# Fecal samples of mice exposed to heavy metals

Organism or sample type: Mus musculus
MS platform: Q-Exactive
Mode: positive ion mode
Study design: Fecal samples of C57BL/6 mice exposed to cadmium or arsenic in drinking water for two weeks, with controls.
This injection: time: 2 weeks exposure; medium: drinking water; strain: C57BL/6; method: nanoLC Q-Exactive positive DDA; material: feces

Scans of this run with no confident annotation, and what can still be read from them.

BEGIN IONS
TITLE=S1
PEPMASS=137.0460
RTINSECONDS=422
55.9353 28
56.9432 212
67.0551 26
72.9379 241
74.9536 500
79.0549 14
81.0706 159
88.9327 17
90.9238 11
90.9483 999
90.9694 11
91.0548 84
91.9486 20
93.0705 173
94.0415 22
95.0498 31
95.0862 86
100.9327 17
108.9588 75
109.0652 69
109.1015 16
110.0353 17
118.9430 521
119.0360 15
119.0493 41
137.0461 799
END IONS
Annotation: Best ion formula, uncertain: C5H5N4O+. Some main peaks are unassigned, so the spectrum may be mixed.

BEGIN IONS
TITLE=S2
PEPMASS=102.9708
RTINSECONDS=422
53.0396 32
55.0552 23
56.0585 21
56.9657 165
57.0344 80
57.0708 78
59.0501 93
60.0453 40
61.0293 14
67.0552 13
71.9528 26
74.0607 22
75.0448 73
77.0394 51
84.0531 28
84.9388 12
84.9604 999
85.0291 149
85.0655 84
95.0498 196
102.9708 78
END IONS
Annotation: Neutral losses: H2O to 84.9604, CH2O2 to 56.9657.

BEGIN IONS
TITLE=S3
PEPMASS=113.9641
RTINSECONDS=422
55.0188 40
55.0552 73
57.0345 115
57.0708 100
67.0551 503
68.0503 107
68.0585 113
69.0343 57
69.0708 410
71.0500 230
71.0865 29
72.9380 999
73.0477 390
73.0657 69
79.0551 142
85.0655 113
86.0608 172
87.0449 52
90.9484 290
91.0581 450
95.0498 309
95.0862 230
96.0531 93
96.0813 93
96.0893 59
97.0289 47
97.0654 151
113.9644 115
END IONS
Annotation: Probably not a sample metabolite as such: iron adduct ion, FeC2H4NO+. This scan alone may not settle the call.

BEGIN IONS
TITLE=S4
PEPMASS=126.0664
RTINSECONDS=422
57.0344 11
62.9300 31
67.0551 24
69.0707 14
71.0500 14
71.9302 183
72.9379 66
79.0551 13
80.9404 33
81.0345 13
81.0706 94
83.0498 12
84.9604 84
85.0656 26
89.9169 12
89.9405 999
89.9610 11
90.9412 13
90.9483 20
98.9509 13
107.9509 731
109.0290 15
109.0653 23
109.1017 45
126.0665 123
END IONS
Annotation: Best ion formula, uncertain: C5H8N3O+. Some main peaks are unassigned, so the spectrum may be mixed.

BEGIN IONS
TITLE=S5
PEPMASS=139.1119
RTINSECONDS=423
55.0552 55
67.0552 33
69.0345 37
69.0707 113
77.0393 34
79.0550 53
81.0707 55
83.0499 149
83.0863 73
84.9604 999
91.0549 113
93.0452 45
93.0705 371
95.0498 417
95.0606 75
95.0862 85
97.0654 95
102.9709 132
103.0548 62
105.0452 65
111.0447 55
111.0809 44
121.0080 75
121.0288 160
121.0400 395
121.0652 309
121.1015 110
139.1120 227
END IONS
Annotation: Composition C9H15O+; not identified further.

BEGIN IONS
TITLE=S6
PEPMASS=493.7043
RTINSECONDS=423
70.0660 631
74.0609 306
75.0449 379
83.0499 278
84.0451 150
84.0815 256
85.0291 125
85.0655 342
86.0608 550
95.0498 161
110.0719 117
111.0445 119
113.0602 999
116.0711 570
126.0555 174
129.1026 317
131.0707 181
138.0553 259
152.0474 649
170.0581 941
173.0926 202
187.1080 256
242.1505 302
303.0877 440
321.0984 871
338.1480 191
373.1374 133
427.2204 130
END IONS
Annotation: Low-mass fragments fit 173.0926 C7H13N2O3+, 116.0711 C5H10NO2+, 113.0602 C6H9O2+, 95.0498 C6H7O+, 86.0608 C4H8NO+, 85.0655 C5H9O+, 85.0291 C4H5O2+, 84.0815 C5H10N+, 84.0451 C4H6NO+, 83.0499 C5H7O+, 75.0449 C3H7O2+, 74.0609 C3H8NO+, 70.0660 C4H8N+.

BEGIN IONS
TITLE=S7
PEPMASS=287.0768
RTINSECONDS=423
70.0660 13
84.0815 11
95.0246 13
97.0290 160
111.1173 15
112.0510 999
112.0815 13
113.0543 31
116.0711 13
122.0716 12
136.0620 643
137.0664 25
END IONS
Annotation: Low-mass fragments fit 112.0510 C4H6N3O+, 97.0290 C5H5O2+.

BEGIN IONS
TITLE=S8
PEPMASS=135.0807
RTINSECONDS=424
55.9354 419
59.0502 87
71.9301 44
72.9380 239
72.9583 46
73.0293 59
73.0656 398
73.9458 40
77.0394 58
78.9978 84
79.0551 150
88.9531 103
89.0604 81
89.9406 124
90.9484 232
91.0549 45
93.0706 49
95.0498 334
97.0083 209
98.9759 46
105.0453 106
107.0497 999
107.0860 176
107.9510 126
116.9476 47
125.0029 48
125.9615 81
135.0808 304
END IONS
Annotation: Composition C9H11O+; not identified further.

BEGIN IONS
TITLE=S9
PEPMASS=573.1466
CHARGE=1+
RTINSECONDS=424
69.0343 20
70.0661 36
74.0610 12
84.0454 15
84.0815 15
85.0290 14
86.0607 24
97.0290 766 C5H5O2+
110.0718 11
112.0218 11
112.0511 999 C4H6N3O+
115.0397 13
116.0711 41 C5H10NO2+
126.0554 13
135.0443 10
136.0621 646 C5H6N5+
138.0551 16
181.0499 41
187.1086 11
193.0493 12
213.0167 15
226.0829 53
232.0834 39
250.0939 10
309.0380 13
330.0613 33
348.0712 450
444.0915 19
END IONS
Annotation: Tentatively Nc1ccn(C2OC(CO)C(O)C2OP(=O)(O)OCC2OC(n3cnc4c(N)ncnc43)C(O)C2O)c(=O)n1 or a related isomer (C19H25N8O11P, [M+H]+).
Structure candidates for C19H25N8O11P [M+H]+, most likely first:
- Nc1ccn(C2OC(COP(=O)(O)OC3C(CO)OC(n4cnc5c(N)ncnc54)C3O)C(O)C2O)c(=O)n1, p=30%
- Nc1ccn(C2OC(CO)C(O)C2OP(=O)(O)OCC2OC(n3cnc4c(N)ncnc43)C(O)C2O)c(=O)n1, p=14%
- CpA, Nc1ccn(C2OC(CO)C(OP(=O)(O)OCC3OC(n4cnc5c(N)ncnc54)C(O)C3O)C2O)c(=O)n1, p=12%
- Nc1ccn(C2OC(COP(=O)(O)OC3C(O)C(CO)OC3n3cnc4c(N)ncnc43)C(O)C2O)c(=O)n1, p=7%
- not listed, p=37%

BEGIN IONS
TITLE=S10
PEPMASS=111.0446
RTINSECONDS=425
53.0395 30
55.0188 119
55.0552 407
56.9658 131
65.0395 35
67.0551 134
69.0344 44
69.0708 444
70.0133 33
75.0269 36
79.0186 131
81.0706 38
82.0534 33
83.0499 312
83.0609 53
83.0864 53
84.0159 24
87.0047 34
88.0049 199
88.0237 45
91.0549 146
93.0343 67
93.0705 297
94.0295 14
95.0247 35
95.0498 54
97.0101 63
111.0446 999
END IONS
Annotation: Likely formula C6H6O2 ([M+H]+, ion C6H7O2+).

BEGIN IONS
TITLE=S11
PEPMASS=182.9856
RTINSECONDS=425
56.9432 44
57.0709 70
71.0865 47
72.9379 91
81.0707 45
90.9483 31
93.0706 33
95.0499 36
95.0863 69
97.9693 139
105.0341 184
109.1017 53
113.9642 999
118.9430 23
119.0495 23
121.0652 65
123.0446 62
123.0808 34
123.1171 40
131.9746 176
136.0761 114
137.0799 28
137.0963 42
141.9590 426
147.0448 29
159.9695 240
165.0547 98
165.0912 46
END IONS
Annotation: Reads as inorganic or metal-containing ion. This scan alone may not settle the call.

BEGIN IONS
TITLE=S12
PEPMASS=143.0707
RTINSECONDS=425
54.0348 138
55.0552 738 C4H7+ (C3H4O3 lost)
57.0709 120 C4H9+ (C3H2O3 lost)
59.0501 144 C3H7O+ (C4H4O2 lost)
67.0551 80 C5H7+ (C2H4O3 lost)
69.0344 117 C4H5O+ (C3H6O2 lost)
69.0707 819 C5H9+ (C2H2O3 lost)
71.0500 203 C4H7O+ (C3H4O2 lost)
73.0657 76 C4H9O+ (C3H2O2 lost)
79.0550 196 C6H7+ (CH2O2 + H2O lost)
80.9404 214
81.0706 185 C6H9+ (CH2O3 lost)
83.0499 213 C5H7O+ (C2H4O2 lost)
83.0862 792
84.0450 88
84.9604 595
85.0655 142 C5H9O+ (C2H2O2 lost)
97.0403 107
97.0654 762 C6H9O+ (CH2O2 lost)
97.1018 999
98.9508 100
107.0860 228
120.0241 123
125.0238 90
125.0602 262 C7H9O2+ (H2O lost)
125.0713 275
125.0965 372
143.0706 102 precursor
END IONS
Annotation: Likely formula C7H10O3 ([M+H]+, ion C7H11O3+).

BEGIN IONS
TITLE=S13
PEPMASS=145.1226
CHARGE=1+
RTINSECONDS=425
55.0552 293 C4H7+ (C4H10O2 lost)
57.0345 424 C3H5O+ (C5H12O lost)
57.0709 476 C4H9+ (C4H8O2 lost)
59.0502 167 C3H7O+ (C5H10O lost)
67.0552 193 C5H7+ (C3H10O2 lost)
69.0344 328 C4H5O+ (C4H12O lost)
69.0708 225 C5H9+ (C3H8O2 lost)
71.0500 447 C4H7O+ (C4H10O lost)
81.0707 706 C6H9+ (C2H8O2 lost)
82.9387 326
83.0501 178 C5H7O+ (C3H10O lost)
83.0863 189 C6H11+ (C2H6O2 lost)
85.0291 998
85.0655 404 C5H9O+ (C3H8O lost)
85.9463 185
87.0449 176 C4H7O2+ (C4H10 lost)
89.0604 799
99.0447 456
99.0810 521 C6H11O+ (C2H6O lost)
103.0760 368 C5H11O2+ (C3H6 lost)
109.0655 218
109.1017 283 C8H13+ (2 H2O lost)
121.9667 999
126.9723 249
127.0392 182
127.0759 436
127.1121 381 C8H15O+ (H2O lost)
145.1226 369 precursor
END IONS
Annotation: Likely formula C8H16O2 ([M+H]+, ion C8H17O2+).
Structure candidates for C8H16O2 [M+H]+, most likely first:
- octanoate, CCCCCCCC(=O)O, p=25%
- 5-Methylheptanoic acid, CCC(C)CCCC(=O)O, p=5%
- not listed, p=70%

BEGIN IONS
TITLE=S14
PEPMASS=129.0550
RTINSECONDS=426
55.0189 72 C3H3O+ (C3H6O2 lost)
55.0552 583 C4H7+ (C2H2O3 lost)
55.9354 46
57.0345 35
57.0709 53 C4H9+ (C2O3 lost)
59.0501 141 C3H7O+ (C3H2O2 lost)
67.0552 37
69.0343 48 C4H5O+ (C2H4O2 lost)
69.0708 999
70.0658 29
71.0500 242 C4H7O+ (C2H2O2 lost)
71.0864 35
73.0656 79 C4H9O+ (C2O2 lost)
83.0499 267 C5H7O+ (CH2O2 lost)
83.0863 906
84.0451 82
84.0817 28
85.0655 28
87.0448 54 C4H7O2+ (C2H2O lost)
87.0811 44
93.0706 92
101.0604 91 C5H9O2+ (CO lost)
111.0446 453 C6H7O2+ (H2O lost)
111.0557 81
111.0810 322
111.1175 57
114.9720 27
129.0548 53 precursor
END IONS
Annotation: Likely formula C6H8O3 ([M+H]+, ion C6H9O3+).

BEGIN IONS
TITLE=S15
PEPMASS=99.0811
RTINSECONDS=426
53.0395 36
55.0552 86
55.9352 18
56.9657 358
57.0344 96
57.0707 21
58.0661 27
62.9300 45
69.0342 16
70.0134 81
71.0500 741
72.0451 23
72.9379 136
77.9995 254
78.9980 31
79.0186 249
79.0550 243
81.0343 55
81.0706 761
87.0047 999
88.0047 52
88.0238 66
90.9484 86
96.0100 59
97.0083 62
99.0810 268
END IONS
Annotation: Composition C6H11O+; not identified further.

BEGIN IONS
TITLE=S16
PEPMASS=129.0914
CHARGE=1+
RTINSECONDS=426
55.0189 78 C3H3O+ (C4H10O lost)
55.0552 576 C4H7+ (C3H6O2 lost)
55.9354 47
57.0345 36
57.0709 59 C4H9+ (C3H4O2 lost)
59.0501 148 C3H7O+ (C4H6O lost)
67.0551 46 C5H7+ (C2H6O2 lost)
69.0344 40
69.0708 999 C5H9+ (C2H4O2 lost)
70.0660 36
71.0500 237 C4H7O+ (C3H6O lost)
71.0863 46 C5H11+ (C2H2O2 lost)
73.0656 87 C4H9O+ (C3H4O lost)
83.0499 234 C5H7O+ (C2H6O lost)
83.0863 860 C6H11+ (CH2O2 lost)
84.0452 125
84.0815 35
85.0291 26
85.0654 30
87.0448 48 C4H7O2+ (C3H6 lost)
87.0812 41 C5H11O+ (C2H2O lost)
93.0705 76 C7H9+ (2 H2O lost)
101.0605 75 C5H9O2+ (C2H4 lost)
111.0446 450
111.0557 78
111.0811 282 C7H11O+ (H2O lost)
111.1176 52
129.0915 154 precursor
END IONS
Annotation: Likely formula C7H12O2 ([M+H]+, ion C7H13O2+).

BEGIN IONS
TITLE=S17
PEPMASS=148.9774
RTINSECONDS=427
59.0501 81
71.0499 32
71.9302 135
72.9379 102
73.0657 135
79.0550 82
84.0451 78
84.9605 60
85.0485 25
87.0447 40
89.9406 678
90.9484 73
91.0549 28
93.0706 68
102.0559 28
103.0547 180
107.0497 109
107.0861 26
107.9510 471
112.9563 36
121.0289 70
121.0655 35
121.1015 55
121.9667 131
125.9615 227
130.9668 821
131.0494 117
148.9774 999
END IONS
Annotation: Probably not a sample metabolite as such: iron adduct ion, FeC2H7NO3+.

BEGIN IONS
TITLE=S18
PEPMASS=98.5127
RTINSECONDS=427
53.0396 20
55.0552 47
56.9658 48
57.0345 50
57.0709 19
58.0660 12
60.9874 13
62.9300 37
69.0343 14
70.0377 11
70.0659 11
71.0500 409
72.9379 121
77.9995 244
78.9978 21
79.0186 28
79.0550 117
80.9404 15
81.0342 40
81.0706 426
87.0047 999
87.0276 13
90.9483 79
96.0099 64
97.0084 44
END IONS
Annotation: Unknown.

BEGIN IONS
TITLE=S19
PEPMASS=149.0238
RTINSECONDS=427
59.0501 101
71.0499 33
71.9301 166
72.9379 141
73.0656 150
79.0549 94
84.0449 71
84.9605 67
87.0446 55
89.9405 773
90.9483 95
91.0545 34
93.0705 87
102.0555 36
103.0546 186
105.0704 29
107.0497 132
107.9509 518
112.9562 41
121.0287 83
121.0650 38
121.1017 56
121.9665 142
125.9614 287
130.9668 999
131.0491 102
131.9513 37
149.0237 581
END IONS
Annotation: Composition C8H5O3+; not identified further. Possibly formed in the source. Some main peaks are unassigned, so the spectrum may be mixed.
